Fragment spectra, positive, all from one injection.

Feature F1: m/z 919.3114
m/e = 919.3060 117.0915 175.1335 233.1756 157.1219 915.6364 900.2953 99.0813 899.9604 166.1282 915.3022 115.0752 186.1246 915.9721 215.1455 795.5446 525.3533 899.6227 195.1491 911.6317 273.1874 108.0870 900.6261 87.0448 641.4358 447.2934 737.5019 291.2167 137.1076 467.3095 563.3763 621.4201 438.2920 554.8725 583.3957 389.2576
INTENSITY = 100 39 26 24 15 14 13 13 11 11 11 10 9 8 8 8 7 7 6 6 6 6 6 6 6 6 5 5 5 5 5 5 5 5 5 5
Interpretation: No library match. Formula: undetermined. By mass alone: 137.1076 C8H13N2+, 117.0915 C6H13O2+, 99.0813 C6H11O+, 87.0448 C4H7O2+. Retention 7.6 min.

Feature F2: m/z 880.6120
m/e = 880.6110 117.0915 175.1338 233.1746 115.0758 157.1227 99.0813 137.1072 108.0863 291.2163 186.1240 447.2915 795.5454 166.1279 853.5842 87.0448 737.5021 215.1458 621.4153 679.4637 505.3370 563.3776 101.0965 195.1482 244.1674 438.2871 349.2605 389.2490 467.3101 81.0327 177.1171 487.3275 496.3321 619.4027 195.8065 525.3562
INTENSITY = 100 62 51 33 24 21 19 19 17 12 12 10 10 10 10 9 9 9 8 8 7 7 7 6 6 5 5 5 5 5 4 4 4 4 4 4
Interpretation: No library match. Formula: undetermined. By mass alone: 137.1072 C8H13N2+, 117.0915 C6H13O2+, 115.0758 C6H11O2+, 101.0965 C6H13O+, 99.0813 C6H11O+, 87.0448 C4H7O2+. Retention 7.7 min.

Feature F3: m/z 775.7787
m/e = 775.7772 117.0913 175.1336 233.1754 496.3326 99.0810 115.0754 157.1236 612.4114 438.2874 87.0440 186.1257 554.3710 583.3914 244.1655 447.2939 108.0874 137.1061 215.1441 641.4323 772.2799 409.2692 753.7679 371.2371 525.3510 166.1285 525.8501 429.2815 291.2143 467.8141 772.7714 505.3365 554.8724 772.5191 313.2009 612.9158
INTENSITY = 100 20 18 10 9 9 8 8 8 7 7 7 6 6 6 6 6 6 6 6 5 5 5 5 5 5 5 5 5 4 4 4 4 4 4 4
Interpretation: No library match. Formula: undetermined. By mass alone: 99.0810 C6H11O+, 87.0440 C4H7O2+. Retention 7.7 min.

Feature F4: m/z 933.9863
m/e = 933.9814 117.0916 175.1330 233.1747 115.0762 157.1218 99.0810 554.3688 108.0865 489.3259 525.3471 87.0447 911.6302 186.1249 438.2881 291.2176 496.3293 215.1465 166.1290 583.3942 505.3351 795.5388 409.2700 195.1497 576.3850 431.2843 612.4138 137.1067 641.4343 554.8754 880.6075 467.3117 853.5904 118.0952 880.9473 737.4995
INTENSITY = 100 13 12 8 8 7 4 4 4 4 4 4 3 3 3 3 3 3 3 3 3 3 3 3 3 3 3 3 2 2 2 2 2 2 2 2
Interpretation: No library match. Formula: undetermined. By mass alone: 117.0916 C6H13O2+, 115.0762 C6H11O2+, 99.0810 C6H11O+, 87.0447 C4H7O2+. Retention 7.7 min.

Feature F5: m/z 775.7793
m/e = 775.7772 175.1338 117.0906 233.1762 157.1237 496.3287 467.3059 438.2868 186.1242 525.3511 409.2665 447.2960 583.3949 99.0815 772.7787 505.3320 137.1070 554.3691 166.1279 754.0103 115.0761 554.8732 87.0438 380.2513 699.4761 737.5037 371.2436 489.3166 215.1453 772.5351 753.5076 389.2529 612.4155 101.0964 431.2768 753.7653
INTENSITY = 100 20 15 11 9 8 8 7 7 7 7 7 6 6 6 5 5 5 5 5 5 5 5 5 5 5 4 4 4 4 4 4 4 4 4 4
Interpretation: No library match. Formula: undetermined. By mass alone: 137.1070 C8H13N2+, 115.0761 C6H11O2+, 101.0964 C6H13O+, 99.0815 C6H11O+, 87.0438 C4H7O2+. Retention 7.7 min.

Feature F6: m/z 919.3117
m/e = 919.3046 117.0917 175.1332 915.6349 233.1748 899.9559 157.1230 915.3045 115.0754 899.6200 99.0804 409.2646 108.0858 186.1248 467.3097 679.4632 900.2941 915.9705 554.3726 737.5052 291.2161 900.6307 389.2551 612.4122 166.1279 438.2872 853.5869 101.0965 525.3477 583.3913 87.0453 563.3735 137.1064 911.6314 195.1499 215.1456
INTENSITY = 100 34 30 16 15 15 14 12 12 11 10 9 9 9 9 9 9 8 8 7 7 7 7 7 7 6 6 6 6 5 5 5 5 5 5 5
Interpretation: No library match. Formula: undetermined. By mass alone: 117.0917 C6H13O2+, 101.0965 C6H13O+. Retention 7.7 min.

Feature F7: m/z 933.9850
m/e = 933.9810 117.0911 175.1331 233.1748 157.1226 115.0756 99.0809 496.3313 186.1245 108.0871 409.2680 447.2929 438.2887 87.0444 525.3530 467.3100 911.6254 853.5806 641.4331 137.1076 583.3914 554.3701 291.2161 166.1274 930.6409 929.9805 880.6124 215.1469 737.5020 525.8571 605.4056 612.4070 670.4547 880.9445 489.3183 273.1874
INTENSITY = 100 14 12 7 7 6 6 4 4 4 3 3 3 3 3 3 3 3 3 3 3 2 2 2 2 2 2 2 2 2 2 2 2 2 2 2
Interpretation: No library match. Formula: undetermined. By mass alone: 137.1076 C8H13N2+, 99.0809 C6H11O+, 87.0444 C4H7O2+. Retention 7.7 min.

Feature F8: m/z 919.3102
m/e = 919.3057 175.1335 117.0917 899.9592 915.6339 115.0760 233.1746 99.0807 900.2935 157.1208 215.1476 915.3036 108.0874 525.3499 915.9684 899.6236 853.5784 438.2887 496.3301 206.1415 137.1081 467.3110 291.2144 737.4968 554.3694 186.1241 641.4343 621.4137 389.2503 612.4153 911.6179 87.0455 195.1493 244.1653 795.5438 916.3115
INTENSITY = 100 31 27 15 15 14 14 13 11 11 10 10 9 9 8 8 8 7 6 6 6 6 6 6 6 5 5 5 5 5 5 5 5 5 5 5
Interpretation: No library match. Formula: undetermined. By mass alone: 137.1081 C8H13N2+, 117.0917 C6H13O2+, 115.0760 C6H11O2+. Retention 7.7 min.

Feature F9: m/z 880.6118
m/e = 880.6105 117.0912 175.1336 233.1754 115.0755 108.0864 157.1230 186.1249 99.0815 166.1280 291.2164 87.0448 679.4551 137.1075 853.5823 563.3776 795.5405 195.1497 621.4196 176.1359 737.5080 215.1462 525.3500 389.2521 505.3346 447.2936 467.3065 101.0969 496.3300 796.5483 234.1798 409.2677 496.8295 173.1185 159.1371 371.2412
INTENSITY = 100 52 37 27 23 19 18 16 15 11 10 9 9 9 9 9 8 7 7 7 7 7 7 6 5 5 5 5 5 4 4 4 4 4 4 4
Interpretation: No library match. Formula: undetermined. By mass alone: 173.1185 C9H17O3+, 137.1075 C8H13N2+, 101.0969 C6H13O+, 99.0815 C6H11O+, 87.0448 C4H7O2+. Retention 7.7 min.

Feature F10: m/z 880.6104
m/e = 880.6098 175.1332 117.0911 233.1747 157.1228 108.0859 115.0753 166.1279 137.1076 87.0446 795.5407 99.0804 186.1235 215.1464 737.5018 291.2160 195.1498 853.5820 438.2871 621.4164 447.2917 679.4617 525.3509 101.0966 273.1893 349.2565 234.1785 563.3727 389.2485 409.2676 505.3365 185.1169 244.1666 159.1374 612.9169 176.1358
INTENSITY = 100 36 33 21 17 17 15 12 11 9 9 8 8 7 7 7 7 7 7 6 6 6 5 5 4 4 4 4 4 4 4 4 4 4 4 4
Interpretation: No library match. Formula: undetermined. By mass alone: 137.1076 C8H13N2+, 101.0966 C6H13O+, 87.0446 C4H7O2+. Retention 7.7 min.

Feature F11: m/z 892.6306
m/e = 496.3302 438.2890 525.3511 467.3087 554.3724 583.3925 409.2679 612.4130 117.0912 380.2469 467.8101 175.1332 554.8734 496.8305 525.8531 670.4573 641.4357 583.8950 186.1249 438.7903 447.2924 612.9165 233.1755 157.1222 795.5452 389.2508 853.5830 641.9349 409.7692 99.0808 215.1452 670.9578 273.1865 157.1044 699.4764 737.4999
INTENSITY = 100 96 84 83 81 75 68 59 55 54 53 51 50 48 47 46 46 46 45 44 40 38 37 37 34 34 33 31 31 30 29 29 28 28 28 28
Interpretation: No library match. Formula: undetermined. By mass alone: 99.0808 C6H11O+. Retention 7.8 min.

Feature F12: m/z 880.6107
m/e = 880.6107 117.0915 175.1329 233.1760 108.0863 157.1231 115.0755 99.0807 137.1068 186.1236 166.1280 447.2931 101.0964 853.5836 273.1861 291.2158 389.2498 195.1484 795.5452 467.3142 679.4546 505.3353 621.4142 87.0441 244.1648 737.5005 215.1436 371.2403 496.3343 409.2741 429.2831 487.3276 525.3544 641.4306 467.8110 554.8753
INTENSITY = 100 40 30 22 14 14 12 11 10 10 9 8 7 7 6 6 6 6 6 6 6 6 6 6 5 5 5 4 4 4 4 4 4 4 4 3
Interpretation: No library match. Formula: undetermined. By mass alone: 117.0915 C6H13O2+, 87.0441 C4H7O2+. Retention 7.8 min.

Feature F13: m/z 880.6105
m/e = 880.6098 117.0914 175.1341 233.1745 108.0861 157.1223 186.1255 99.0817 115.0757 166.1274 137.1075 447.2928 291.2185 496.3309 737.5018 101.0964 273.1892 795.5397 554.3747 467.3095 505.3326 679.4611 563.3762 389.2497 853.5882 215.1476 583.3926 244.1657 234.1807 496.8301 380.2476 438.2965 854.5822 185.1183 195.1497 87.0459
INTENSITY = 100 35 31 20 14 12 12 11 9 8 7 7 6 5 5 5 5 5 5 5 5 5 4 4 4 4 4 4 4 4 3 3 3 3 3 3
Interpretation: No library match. Formula: undetermined. By mass alone: 137.1075 C8H13N2+, 117.0914 C6H13O2+. Retention 7.8 min.

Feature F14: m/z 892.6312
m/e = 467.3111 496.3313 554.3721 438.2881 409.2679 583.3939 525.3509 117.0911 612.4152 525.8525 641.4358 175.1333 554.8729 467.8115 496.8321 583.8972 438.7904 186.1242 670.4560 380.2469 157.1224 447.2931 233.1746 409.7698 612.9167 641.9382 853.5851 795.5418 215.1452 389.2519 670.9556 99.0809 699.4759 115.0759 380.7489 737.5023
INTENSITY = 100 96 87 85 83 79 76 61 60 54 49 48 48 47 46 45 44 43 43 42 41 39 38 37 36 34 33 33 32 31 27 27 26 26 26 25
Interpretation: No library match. Formula: undetermined. By mass alone: 115.0759 C6H11O2+, 99.0809 C6H11O+. Retention 7.9 min.

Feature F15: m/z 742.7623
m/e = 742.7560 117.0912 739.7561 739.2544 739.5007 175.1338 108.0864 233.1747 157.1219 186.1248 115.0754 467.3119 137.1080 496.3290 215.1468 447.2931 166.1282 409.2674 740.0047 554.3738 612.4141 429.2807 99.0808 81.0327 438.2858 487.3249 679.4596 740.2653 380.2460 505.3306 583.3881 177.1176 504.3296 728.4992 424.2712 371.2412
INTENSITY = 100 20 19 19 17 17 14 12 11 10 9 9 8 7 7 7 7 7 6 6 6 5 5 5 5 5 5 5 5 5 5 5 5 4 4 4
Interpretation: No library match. Formula: undetermined. By mass alone: 137.1080 C8H13N2+, 99.0808 C6H11O+. Retention 7.9 min.

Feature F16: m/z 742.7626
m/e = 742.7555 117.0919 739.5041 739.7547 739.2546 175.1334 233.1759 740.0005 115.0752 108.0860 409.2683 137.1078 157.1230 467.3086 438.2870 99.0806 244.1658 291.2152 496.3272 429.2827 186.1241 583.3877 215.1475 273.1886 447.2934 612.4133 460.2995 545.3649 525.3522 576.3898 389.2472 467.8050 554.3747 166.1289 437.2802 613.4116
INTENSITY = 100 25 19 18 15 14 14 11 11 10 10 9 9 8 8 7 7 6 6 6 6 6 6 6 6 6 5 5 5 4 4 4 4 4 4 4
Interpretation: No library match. Formula: undetermined. By mass alone: 137.1078 C8H13N2+, 117.0919 C6H13O2+. Retention 7.9 min.

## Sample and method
MS platform: impact HD
Run type: blank
Dataset: Akkermansia muciniphila BGC cloned vector
Tags: Gut microbiome, Akkermansia muciniphila
